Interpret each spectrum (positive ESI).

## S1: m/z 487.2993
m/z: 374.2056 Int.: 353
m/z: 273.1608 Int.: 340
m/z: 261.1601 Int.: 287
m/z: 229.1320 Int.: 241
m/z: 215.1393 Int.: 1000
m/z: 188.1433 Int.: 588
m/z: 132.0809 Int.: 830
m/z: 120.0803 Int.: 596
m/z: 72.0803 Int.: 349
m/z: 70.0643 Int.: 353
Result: Fragments with one fitting formula: 132.0809 C9H10N+, 120.0803 C8H10N+, 72.0803 C4H10N+, 70.0643 C4H8N+. Formula candidates: C31H39N2O3+ 0.18. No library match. RT = 252 s

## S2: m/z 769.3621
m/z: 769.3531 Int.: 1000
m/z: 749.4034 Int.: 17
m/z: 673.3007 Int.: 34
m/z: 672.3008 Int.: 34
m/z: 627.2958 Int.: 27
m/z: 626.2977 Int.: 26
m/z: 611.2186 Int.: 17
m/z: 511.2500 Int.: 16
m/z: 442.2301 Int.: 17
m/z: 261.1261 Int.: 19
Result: C39H50N6NaO9+; most likely C39H50N6O9 as [M+Na]+. No structure assigned. Another ion of the same compound would help confirm this. Confidence 0.88. RT = 255 s.
Assigned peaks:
- 611.2186 C30H32N6NaO7+
- 769.3531 C39H50N6NaO9+ precursor

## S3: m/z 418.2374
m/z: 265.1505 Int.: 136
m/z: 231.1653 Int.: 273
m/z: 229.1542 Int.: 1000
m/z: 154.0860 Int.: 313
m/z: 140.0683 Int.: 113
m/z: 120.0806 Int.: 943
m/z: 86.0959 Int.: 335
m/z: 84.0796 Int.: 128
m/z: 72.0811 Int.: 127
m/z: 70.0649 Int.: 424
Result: Ion formula probably C22H32N3O5+. Confidence 0.57. RT = 255 s.
Assigned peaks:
- 70.0649 C4H8N+
- 72.0811 C4H10N+
- 84.0796 C5H10N+
- 86.0959 C5H12N+
- 120.0806 C8H10N+
- 154.0860 C8H12NO2+
- 229.1542 C11H21N2O3+
Ranked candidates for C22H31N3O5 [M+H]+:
- 0.08 CC(=O)N1CCCC1C(=O)NC(Cc1ccccc1)C(=O)NC(CC(C)C)C(=O)O
- 0.05 CC(=O)NC(Cc1ccccc1)C(=O)N1CCCC1C(=O)NC(CC(C)C)C(=O)O (in silico)
- 0.03 CCC(C)C(NC(=O)C1CCCN1C(=O)C(Cc1ccccc1)NC(C)=O)C(=O)O (in silico)
- 0.84 other

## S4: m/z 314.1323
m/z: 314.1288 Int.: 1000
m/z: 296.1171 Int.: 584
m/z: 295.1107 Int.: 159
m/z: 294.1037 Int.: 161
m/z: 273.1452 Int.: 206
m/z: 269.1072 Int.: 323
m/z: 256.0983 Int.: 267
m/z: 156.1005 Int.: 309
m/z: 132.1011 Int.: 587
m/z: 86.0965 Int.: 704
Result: Mass differences fit H2O to 296.1171, CH3NO to 269.1072. Fragments with one fitting formula: 86.0965 C5H12N+. Formula: undetermined. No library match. RT = 257 s

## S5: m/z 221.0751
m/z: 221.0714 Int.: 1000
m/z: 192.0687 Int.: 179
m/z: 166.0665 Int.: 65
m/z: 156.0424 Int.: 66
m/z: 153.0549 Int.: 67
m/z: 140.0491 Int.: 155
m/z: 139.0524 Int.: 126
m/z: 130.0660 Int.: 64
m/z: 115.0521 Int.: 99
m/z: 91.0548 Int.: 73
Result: Fragments with one fitting formula: 130.0660 C9H8N+, 91.0548 C7H7+. Formula: undetermined. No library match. RT = 257 s

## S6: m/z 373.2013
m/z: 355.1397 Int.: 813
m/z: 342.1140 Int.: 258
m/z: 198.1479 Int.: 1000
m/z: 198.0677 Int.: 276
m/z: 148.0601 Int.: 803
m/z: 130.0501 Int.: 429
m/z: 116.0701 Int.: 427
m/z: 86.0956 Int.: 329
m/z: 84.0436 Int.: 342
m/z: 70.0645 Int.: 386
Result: Fragments with one fitting formula: 130.0501 C5H8NO3+, 116.0701 C5H10NO2+, 86.0956 C5H12N+, 84.0436 C4H6NO+, 70.0645 C4H8N+. Formula: undetermined. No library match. RT = 260 s

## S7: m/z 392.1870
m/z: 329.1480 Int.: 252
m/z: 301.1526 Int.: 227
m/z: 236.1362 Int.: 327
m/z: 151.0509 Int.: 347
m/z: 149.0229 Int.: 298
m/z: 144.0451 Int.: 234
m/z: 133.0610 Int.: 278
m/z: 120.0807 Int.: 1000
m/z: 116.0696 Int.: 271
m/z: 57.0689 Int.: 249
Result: Fragments with one fitting formula: 120.0807 C8H10N+, 116.0696 C5H10NO2+, 57.0689 C4H9+. Formula: undetermined. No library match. RT = 261 s

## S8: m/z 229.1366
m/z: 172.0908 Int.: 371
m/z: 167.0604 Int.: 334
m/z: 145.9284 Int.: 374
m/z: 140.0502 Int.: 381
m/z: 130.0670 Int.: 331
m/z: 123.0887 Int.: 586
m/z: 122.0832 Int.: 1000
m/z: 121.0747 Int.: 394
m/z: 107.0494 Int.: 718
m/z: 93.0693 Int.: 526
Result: Ion formula probably C14H17N2O+. RT = 263 s

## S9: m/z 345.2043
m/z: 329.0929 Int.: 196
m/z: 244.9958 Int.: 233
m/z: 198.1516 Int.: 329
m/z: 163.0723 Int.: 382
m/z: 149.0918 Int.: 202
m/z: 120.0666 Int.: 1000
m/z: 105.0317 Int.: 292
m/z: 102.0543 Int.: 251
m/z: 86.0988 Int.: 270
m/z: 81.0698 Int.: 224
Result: Fragments with one fitting formula: 102.0543 C4H8NO2+, 81.0698 C6H9+. Formula: undetermined. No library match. RT = 267 s

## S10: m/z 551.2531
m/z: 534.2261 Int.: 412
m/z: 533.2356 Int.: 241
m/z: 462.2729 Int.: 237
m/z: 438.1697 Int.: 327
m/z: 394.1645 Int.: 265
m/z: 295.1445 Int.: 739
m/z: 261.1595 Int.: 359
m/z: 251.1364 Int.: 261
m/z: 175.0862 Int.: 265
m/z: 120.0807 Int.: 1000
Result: Mass differences fit H2O to 533.2356. Fragments with one fitting formula: 120.0807 C8H10N+. Formula: undetermined. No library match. RT = 270 s

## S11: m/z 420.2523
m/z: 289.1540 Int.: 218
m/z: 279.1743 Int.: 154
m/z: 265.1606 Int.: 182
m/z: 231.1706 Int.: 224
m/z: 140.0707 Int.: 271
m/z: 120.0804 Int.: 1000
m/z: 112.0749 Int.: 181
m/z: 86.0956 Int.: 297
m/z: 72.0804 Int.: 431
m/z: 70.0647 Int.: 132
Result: C22H34N3O5+; most likely C22H33N3O5 as [M+H]+. No structure assigned. Confidence 0.77. RT = 271 s.
Assigned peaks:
- 70.0647 C4H8N+
- 72.0804 C4H10N+
- 86.0956 C5H12N+
- 112.0749 C6H10NO+
- 120.0804 C8H10N+
- 140.0707 C7H10NO2+
- 231.1706 C11H23N2O3+
- 279.1743 C20H23O+
- 289.1540 C16H21N2O3+

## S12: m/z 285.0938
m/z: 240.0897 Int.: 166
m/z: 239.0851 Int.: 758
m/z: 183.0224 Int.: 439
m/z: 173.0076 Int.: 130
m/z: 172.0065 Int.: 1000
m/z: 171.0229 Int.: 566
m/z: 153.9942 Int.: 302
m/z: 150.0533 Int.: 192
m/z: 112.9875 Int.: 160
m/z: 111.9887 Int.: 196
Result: Mass differences fit CH2O2 to 239.0851. Formula candidates: C12H17N2O4S+ 0.35. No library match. RT = 272 s

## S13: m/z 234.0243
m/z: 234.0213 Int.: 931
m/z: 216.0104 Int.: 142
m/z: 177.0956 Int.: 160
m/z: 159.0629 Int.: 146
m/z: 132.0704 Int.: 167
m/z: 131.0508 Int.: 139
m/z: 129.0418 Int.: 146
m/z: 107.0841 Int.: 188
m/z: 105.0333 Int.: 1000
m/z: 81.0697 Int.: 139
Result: Mass differences fit H2O to 216.0104. Formula candidates: C11H8NO3S+ 0.24. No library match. RT = 273 s

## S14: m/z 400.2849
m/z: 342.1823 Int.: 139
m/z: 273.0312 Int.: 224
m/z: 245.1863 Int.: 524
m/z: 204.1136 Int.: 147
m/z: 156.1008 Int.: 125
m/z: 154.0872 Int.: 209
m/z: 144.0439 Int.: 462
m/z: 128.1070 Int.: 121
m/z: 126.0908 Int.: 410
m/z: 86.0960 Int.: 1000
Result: C20H38N3O5+; most likely C20H37N3O5 as [M+H]+. No structure assigned. Confidence 0.81. RT = 275 s.
Assigned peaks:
- 86.0960 C5H12N+
- 126.0908 C7H12NO+
- 128.1070 C7H14NO+
- 144.0439 C9H6NO+
- 156.1008 C8H14NO2+
- 204.1136 C11H14N3O+
- 245.1863 C12H25N2O3+
Ranked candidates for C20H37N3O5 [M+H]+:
- 0.31 CCCCC(NC(=O)C(CC(C)C)NC(=O)C(CC(C)C)NC(C)=O)C(=O)O
- 0.69 other

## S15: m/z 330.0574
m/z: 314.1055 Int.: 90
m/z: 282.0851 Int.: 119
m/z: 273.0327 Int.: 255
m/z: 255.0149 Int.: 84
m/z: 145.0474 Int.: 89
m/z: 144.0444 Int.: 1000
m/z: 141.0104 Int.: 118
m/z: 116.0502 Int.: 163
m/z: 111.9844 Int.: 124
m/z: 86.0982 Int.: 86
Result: Likely Indolokine A3, O=C(O)CNC(=O)c1csc(C(=O)c2c[nH]c3ccccc23)n1 (C15H11N3O4S, [M+H]+). Confidence 0.71. RT = 282 s.
Assigned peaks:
- 111.9844 C4H2NOS+
- 116.0502 C8H6N+ from *c1c[nH]c2ccccc12
- 141.0104 C5H5N2OS+
- 144.0444 C9H6NO+ from *C(=O)c1c[nH]c2ccccc12
- 273.0327 C13H9N2O3S+ (C2H3NO lost)
- 282.0851 C15H12N3O3+ (OS lost)
Ranked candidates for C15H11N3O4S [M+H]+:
- 0.71 Indolokine A3, O=C(O)CNC(=O)c1csc(C(=O)c2c[nH]c3ccccc23)n1
- 0.29 other

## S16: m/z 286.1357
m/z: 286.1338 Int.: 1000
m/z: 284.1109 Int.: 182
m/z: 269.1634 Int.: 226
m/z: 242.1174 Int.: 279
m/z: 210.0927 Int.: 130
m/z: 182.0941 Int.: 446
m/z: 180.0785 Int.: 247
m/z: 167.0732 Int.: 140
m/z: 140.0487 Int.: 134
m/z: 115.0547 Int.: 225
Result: Fragments with one fitting formula: 115.0547 C9H7+. Formula: undetermined. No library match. RT = 284 s

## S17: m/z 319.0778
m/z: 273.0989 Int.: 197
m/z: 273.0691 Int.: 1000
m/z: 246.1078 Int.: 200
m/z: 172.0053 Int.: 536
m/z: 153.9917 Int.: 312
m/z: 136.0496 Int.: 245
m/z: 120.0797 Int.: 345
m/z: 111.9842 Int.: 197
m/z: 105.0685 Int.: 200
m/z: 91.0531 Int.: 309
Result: Ion formula probably C15H15N2O4S+. RT = 285 s

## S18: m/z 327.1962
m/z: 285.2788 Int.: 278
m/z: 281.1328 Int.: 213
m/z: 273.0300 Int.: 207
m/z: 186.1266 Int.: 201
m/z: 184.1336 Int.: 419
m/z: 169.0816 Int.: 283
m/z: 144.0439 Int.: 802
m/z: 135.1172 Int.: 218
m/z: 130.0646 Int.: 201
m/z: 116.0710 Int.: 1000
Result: Fragments with one fitting formula: 135.1172 C10H15+, 116.0710 C5H10NO2+. Formula: undetermined. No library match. RT = 286 s

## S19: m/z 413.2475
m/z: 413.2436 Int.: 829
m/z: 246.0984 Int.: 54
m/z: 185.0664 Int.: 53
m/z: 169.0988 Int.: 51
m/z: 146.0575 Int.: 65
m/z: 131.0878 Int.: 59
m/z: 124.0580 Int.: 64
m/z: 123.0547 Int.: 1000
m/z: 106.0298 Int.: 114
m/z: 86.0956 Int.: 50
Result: Ion formula probably C24H33N2O4+. Confidence 0.60. RT = 287 s.
Assigned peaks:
- 86.0956 C5H12N+
- 123.0547 C6H7N2O+
- 413.2436 C24H33N2O4+ precursor

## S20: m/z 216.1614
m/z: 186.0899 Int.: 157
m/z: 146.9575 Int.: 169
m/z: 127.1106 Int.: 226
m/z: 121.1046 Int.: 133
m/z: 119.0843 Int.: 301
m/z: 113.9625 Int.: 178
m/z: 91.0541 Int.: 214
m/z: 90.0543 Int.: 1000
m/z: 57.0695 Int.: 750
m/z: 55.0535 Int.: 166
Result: C11H22NO3+; most likely C11H21NO3 as [M+H]+. No structure assigned. Likely class: Carboxylic acids and derivatives. Confidence 0.83. RT = 290 s.
Assigned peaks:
- 55.0535 C4H7+
- 57.0695 C4H9+
- 90.0543 C3H8NO2+
- 91.0541 C7H7+
- 119.0843 C9H11+ (C2H11NO3 lost)
- 127.1106 C8H15O+ (C3H7NO2 lost)
Ranked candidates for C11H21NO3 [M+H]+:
- 0.25 Ala-C8:0, CCCCCCCC(=O)NC(C)C(=O)O
- 0.04 2-[methyl(octanoyl)amino]acetic acid, CCCCCCCC(=O)N(C)CC(=O)O
- 0.71 other

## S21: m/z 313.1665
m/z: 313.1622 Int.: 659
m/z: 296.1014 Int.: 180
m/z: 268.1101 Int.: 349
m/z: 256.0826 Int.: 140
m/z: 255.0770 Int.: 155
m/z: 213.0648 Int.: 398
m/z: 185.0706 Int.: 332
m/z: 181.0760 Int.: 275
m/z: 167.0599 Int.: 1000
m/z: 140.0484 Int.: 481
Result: Formula: undetermined. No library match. RT = 296 s

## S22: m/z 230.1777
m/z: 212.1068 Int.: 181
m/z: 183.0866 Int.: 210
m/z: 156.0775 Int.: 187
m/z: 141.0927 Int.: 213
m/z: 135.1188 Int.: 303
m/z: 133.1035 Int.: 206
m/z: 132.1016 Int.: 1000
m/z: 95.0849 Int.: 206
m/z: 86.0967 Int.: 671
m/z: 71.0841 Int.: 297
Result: Composition C12H24NO3+; not identified further. RT = 299 s

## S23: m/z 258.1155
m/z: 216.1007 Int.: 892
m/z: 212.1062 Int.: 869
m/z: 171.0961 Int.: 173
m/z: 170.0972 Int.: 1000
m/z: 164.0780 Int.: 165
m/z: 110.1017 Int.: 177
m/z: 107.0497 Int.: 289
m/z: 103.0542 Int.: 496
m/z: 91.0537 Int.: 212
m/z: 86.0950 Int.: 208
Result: C15H16NO3+; most likely C15H15NO3 as [M+H]+. No structure assigned. Confidence 0.84. RT = 300 s.
Assigned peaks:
- 91.0537 C7H7+
- 103.0542 C8H7+
- 107.0497 C7H7O+
- 170.0972 C12H12N+ (C3H4O3 lost)
- 212.1062 C14H14NO+ (CH2O2 lost)
- 216.1007 C13H14NO2+ (C2H2O lost)

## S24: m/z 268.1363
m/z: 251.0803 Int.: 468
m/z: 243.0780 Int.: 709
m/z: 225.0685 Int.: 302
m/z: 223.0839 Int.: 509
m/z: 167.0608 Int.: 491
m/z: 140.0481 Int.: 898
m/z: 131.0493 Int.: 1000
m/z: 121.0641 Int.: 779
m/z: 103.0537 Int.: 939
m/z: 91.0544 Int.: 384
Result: C17H18NO2+; most likely C17H17NO2 as [M+H]+. No structure assigned. Some main peaks are unassigned, so the spectrum may be mixed. RT = 301 s

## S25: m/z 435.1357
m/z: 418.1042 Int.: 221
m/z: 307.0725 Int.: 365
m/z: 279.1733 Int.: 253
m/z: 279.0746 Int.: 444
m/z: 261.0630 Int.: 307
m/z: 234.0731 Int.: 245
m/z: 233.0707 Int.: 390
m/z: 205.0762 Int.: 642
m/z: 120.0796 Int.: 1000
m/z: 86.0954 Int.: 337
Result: Mass differences fit NH3 to 418.1042. Fragments with one fitting formula: 86.0954 C5H12N+. Formula: undetermined. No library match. RT = 309 s

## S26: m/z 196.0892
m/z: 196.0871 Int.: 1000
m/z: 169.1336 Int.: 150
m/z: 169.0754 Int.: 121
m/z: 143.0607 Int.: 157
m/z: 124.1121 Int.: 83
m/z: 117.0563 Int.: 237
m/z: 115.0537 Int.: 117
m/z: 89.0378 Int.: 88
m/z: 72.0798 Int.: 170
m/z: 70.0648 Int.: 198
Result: Ion formula probably C12H10N3+. This spectrum alone may not be enough to confirm it. RT = 311 s

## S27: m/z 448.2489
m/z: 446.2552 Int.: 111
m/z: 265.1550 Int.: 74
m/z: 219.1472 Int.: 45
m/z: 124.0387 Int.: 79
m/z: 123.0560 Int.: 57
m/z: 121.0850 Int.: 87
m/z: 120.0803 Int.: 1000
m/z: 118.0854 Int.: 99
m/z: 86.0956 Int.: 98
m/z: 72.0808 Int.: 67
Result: Fragments with one fitting formula: 120.0803 C8H10N+, 118.0854 C5H12NO2+, 86.0956 C5H12N+, 72.0808 C4H10N+. Formula: undetermined. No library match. RT = 314 s

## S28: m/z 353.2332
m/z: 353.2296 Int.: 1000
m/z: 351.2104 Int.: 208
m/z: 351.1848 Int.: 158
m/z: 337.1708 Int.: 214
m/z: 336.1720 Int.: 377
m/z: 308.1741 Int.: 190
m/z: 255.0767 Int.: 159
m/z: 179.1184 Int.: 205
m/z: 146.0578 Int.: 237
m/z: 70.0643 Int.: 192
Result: Fragments with one fitting formula: 70.0643 C4H8N+. Formula: undetermined. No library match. RT = 314 s

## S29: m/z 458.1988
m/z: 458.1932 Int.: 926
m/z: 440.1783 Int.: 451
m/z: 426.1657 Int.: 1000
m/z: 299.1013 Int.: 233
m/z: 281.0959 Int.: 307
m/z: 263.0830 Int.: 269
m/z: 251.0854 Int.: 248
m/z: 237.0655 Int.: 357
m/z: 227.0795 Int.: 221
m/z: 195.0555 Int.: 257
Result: Mass differences fit CH4O to 426.1657. Formula: undetermined. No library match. RT = 318 s

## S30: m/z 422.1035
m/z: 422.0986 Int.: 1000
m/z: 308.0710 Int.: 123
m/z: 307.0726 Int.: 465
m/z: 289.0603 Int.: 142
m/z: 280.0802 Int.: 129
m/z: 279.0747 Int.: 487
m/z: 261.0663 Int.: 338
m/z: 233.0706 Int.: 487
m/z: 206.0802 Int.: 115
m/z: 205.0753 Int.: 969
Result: Formula: undetermined. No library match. RT = 319 s

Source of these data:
Instrument: Xevo G2 Q-Tof
Run type: medium control
Title: Stachybotrys at
